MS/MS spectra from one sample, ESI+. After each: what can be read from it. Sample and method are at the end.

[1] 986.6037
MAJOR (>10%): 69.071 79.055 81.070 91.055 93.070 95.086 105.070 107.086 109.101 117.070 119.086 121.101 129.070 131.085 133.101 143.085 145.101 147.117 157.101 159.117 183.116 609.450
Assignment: Low-mass fragments fit 159.117 C12H15+, 157.101 C12H13+, 147.117 C11H15+, 145.101 C11H13+, 143.085 C11H11+, 133.101 C10H13+, 131.085 C10H11+, 129.070 C10H9+, 121.101 C9H13+, 119.086 C9H11+, 117.070 C9H9+, 109.101 C8H13+, 107.086 C8H11+, 105.070 C8H9+, 95.086 C7H11+, 93.070 C7H9+, 91.055 C7H7+, 81.070 C6H9+, 79.055 C6H7+. Formula: undetermined. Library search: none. Collision energy 27.5.

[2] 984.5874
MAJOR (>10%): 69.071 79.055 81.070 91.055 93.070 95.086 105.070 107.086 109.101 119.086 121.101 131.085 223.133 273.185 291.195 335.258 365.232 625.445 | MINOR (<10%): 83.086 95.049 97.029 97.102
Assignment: Low-mass fragments fit 131.085 C10H11+, 121.101 C9H13+, 119.086 C9H11+, 109.101 C8H13+, 107.086 C8H11+, 105.070 C8H9+, 97.102 C7H13+, 97.029 C5H5O2+, 95.086 C7H11+, 95.049 C6H7O+, 93.070 C7H9+, 91.055 C7H7+, 83.086 C6H11+, 81.070 C6H9+, 79.055 C6H7+. Formula: undetermined. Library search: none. Collision energy 27.5.

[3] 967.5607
MAJOR (>10%): 67.055 [C5H7+] 79.055 [C6H7+] 81.070 [C6H9+] 91.055 [C7H7+] 93.070 [C7H9+] 95.050 [C6H7O+] 95.086 [C7H11+] 105.070 [C8H9+] 107.086 [C8H11+] 109.065 [C7H9O+] 113.060 [C6H9O2+] 117.070 [C9H9+] 119.086 [C9H11+] 121.101 [C9H13+] 131.086 [C10H11+] 135.080 [C9H11O+] 273.184 [C18H25O2+] 291.195 [C18H27O3+] 335.258 [C21H35O3+] 365.231 607.436 [C39H59O5+] 625.445 [C39H61O6+]
Assignment: Best ion formula, uncertain: C51H83O17+. Collision energy 27.5.

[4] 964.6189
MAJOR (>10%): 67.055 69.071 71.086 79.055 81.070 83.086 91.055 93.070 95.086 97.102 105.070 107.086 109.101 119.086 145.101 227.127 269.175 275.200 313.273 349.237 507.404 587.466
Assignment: Low-mass fragments fit 145.101 C11H13+, 119.086 C9H11+, 109.101 C8H13+, 107.086 C8H11+, 105.070 C8H9+, 97.102 C7H13+, 95.086 C7H11+, 93.070 C7H9+, 91.055 C7H7+, 83.086 C6H11+, 81.070 C6H9+, 79.055 C6H7+. Formula: undetermined. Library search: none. Collision energy 27.5.

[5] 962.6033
MAJOR (>10%): 67.055 [C5H7+] 69.071 [C5H9+] 81.070 [C6H9+] 95.086 [C7H11+] 291.195 [C18H27O3+] 313.273 [C19H37O3+] 365.232 [C21H33O5+] 603.461 [C37H63O6+] | MINOR (<10%): 67.052 71.086 [C5H11+] 79.055 [C6H7+] 83.086 [C6H11+] 91.055 [C7H7+] 93.070 [C7H9+] 97.029 [C5H5O2+] 97.101 [C7H13+] 105.070 [C8H9+] 109.101 [C8H13+] 223.132 [C13H19O3+] 273.185 [C18H25O2+] 523.398 585.452 [C37H61O5+]
Assignment: Best ion formula, uncertain: C49H88NO17+. Collision energy 27.5.

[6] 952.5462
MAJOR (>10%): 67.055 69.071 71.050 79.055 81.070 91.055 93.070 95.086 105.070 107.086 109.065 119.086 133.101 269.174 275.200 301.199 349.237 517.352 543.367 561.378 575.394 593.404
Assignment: Low-mass fragments fit 133.101 C10H13+, 119.086 C9H11+, 109.065 C7H9O+, 107.086 C8H11+, 105.070 C8H9+, 95.086 C7H11+, 93.070 C7H9+, 91.055 C7H7+, 81.070 C6H9+, 79.055 C6H7+. Formula: undetermined. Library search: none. Collision energy 27.5.

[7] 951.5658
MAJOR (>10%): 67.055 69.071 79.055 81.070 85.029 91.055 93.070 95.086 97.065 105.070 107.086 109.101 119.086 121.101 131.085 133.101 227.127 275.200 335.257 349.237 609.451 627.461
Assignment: Losses from the precursor: C12H20O10 to 627.461. Low-mass fragments fit 133.101 C10H13+, 131.085 C10H11+, 121.101 C9H13+, 119.086 C9H11+, 109.101 C8H13+, 107.086 C8H11+, 105.070 C8H9+, 97.065 C6H9O+, 95.086 C7H11+, 93.070 C7H9+, 91.055 C7H7+, 85.029 C4H5O2+, 81.070 C6H9+, 79.055 C6H7+. Formula: undetermined. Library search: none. Collision energy 27.5.

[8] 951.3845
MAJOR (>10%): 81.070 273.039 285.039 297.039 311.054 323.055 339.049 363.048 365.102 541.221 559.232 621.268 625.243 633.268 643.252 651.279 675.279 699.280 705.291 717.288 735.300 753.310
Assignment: Low-mass fragments fit 81.070 C6H9+. Formula: undetermined. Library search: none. Collision energy 27.5.

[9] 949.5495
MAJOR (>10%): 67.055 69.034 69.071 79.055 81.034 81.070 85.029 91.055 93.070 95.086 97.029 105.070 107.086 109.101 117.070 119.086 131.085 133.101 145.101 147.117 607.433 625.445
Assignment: Losses from the precursor: C12H20O10 to 625.445. Low-mass fragments fit 147.117 C11H15+, 145.101 C11H13+, 133.101 C10H13+, 131.085 C10H11+, 119.086 C9H11+, 117.070 C9H9+, 109.101 C8H13+, 107.086 C8H11+, 105.070 C8H9+, 97.029 C5H5O2+, 95.086 C7H11+, 93.070 C7H9+, 91.055 C7H7+, 85.029 C4H5O2+, 81.070 C6H9+, 81.034 C5H5O+, 79.055 C6H7+, 69.071 C5H9+. Formula: undetermined. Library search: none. Collision energy 27.5.

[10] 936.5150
MAJOR (>10%): 67.055 [C5H7+] 79.055 [C6H7+] 81.034 [C5H5O+] 81.070 [C6H9+] 83.086 [C6H11+] 91.055 [C7H7+] 93.070 [C7H9+] 95.050 [C6H7O+] 95.086 [C7H11+] 105.070 [C8H9+] 119.086 [C9H11+] 147.117 [C11H15+] 193.122 [C12H17O2+] 211.133 [C12H19O3+] 267.159 [C15H23O4+] 275.200 [C18H27O2+] 285.169 [C15H25O5+] 349.237 [C21H33O4+] 367.247 [C21H35O5+] 541.352 559.362 [C33H51O7+] 577.373 [C33H53O8+]
Assignment: Best ion formula, uncertain: C45H78NO19+. Collision energy 27.5.

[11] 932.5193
MAJOR (>10%): 67.055 [C5H7+] 69.070 [C5H9+] 79.055 [C6H7+] 81.070 [C6H9+] 83.086 [C6H11+] 91.055 [C7H7+] 93.070 [C7H9+] 95.050 [C6H7O+] 95.086 [C7H11+] 105.070 [C8H9+] 107.086 [C8H11+] 109.065 [C7H9O+] 119.086 [C9H11+] 133.101 [C10H13+] 145.101 [C11H13+] 147.117 [C11H15+] 275.200 [C18H27O2+] 281.174 [C16H25O4+] 349.237 [C21H33O4+] 367.247 555.367 [C34H51O6+] 573.378 [C34H53O7+]
Assignment: C46H78NO18+; most likely C46H74O18 as [M+NH4]+. No structure assigned. Collision energy 27.5.

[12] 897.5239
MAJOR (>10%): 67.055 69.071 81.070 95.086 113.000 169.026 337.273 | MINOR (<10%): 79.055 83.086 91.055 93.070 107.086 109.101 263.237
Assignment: Low-mass fragments fit 109.101 C8H13+, 95.086 C7H11+, 93.070 C7H9+, 91.055 C7H7+, 83.086 C6H11+, 81.070 C6H9+, 79.055 C6H7+. Formula: undetermined. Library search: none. Collision energy 27.5.

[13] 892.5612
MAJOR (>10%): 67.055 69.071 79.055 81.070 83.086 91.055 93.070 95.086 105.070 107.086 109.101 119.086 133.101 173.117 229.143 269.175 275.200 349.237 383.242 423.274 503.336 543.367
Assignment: Low-mass fragments fit 173.117 C9H17O3+, 133.101 C10H13+, 119.086 C9H11+, 109.101 C8H13+, 107.086 C8H11+, 105.070 C8H9+, 95.086 C7H11+, 93.070 C7H9+, 91.055 C7H7+, 83.086 C6H11+, 81.070 C6H9+, 79.055 C6H7+. Formula: undetermined. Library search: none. Collision energy 27.5.

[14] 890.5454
MAJOR (>10%): 67.055 [C5H7+] 69.071 [C5H9+] 79.055 [C6H7+] 81.070 [C6H9+] 91.055 [C7H7+] 93.070 [C7H9+] 95.086 [C7H11+] 97.102 [C7H13+] 105.070 [C8H9+] 107.086 [C8H11+] 109.101 [C8H13+] 119.086 [C9H11+] 125.096 [C8H13O+] 227.127 [C12H19O4+] 229.143 [C12H21O4+] 273.184 [C18H25O2+] 275.200 291.195 [C18H27O3+] 365.232 [C21H33O5+] 519.331 [C30H47O7+] 559.362 639.425
Assignment: C45H80NO16+; most likely C45H76O16 as [M+NH4]+. No structure assigned. Collision energy 27.5.

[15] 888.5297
MAJOR (>10%): 67.055 [C5H7+] 69.071 [C5H9+] 79.055 [C6H7+] 81.070 [C6H9+] 91.055 [C7H7+] 93.070 [C7H9+] 95.049 [C6H7O+] 97.101 [C7H13+] 105.070 [C8H9+] 107.086 [C8H11+] 119.086 [C9H11+] 123.080 [C8H11O+] 125.096 [C8H13O+] 163.111 [C11H15O+] 189.112 [C9H17O4+] 227.127 [C12H19O4+] 273.184 291.195 347.221 365.231 383.242 [C21H35O6+] 655.418
Assignment: C45H78NO16+; most likely C45H74O16 as [M+NH4]+. No structure assigned. Collision energy 27.5.

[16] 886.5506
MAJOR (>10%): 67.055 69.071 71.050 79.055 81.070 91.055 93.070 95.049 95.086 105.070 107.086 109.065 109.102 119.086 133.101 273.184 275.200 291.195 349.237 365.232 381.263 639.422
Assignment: Low-mass fragments fit 133.101 C10H13+, 119.086 C9H11+, 109.102 C8H13+, 109.065 C7H9O+, 107.086 C8H11+, 105.070 C8H9+, 95.086 C7H11+, 95.049 C6H7O+, 93.070 C7H9+, 91.055 C7H7+, 81.070 C6H9+, 79.055 C6H7+. Formula: undetermined. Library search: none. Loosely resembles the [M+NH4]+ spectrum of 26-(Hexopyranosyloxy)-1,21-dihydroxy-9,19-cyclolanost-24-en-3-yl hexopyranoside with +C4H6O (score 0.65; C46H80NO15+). Collision energy 27.5.

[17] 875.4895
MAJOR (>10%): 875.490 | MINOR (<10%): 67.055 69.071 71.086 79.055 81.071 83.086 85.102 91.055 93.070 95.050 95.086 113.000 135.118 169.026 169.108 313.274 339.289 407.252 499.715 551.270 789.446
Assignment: Low-mass fragments fit 95.086 C7H11+, 95.050 C6H7O+, 93.070 C7H9+, 91.055 C7H7+, 83.086 C6H11+, 81.071 C6H9+, 79.055 C6H7+, 71.086 C5H11+. Formula: undetermined. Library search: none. Collision energy 27.5.

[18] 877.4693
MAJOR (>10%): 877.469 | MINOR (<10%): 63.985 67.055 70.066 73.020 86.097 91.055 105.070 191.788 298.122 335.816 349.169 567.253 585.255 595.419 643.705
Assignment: Low-mass fragments fit 105.070 C8H9+, 86.097 C5H12N+. Formula: undetermined. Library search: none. Collision energy 27.5.

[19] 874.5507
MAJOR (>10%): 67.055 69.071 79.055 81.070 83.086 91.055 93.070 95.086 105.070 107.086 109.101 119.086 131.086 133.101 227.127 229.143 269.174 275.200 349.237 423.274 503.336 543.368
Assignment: Low-mass fragments fit 133.101 C10H13+, 131.086 C10H11+, 119.086 C9H11+, 109.101 C8H13+, 107.086 C8H11+, 105.070 C8H9+, 95.086 C7H11+, 93.070 C7H9+, 91.055 C7H7+, 83.086 C6H11+, 81.070 C6H9+, 79.055 C6H7+. Formula: undetermined. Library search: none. Collision energy 27.5.

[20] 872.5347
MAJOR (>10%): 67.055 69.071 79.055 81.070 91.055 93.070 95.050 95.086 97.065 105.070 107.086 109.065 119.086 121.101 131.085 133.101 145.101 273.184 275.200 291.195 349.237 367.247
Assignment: Low-mass fragments fit 145.101 C11H13+, 133.101 C10H13+, 131.085 C10H11+, 121.101 C9H13+, 119.086 C9H11+, 109.065 C7H9O+, 107.086 C8H11+, 105.070 C8H9+, 97.065 C6H9O+, 95.086 C7H11+, 95.050 C6H7O+, 93.070 C7H9+, 91.055 C7H7+, 81.070 C6H9+, 79.055 C6H7+. Formula: undetermined. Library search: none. Collision energy 27.5.

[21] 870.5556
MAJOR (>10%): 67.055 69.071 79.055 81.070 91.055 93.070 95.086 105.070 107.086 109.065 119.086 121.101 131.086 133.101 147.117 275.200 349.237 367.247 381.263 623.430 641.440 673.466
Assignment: Low-mass fragments fit 147.117 C11H15+, 133.101 C10H13+, 131.086 C10H11+, 121.101 C9H13+, 119.086 C9H11+, 109.065 C7H9O+, 107.086 C8H11+, 105.070 C8H9+, 95.086 C7H11+, 93.070 C7H9+, 91.055 C7H7+, 81.070 C6H9+, 79.055 C6H7+. Formula: undetermined. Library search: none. Collision energy 27.5.

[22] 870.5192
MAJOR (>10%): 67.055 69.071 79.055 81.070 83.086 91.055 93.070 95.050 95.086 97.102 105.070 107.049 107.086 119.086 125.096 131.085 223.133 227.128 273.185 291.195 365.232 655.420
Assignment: Low-mass fragments fit 131.085 C10H11+, 125.096 C8H13O+, 119.086 C9H11+, 107.086 C8H11+, 107.049 C7H7O+, 105.070 C8H9+, 97.102 C7H13+, 95.086 C7H11+, 95.050 C6H7O+, 93.070 C7H9+, 91.055 C7H7+, 83.086 C6H11+, 81.070 C6H9+, 79.055 C6H7+. Formula: undetermined. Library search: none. Collision energy 27.5.

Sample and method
Source given for the study: Bombax ceiba
Instrument: Q Exactive
Data set: Reference metabolome of Bombax ceiba, several tissues, redundant spectra removed
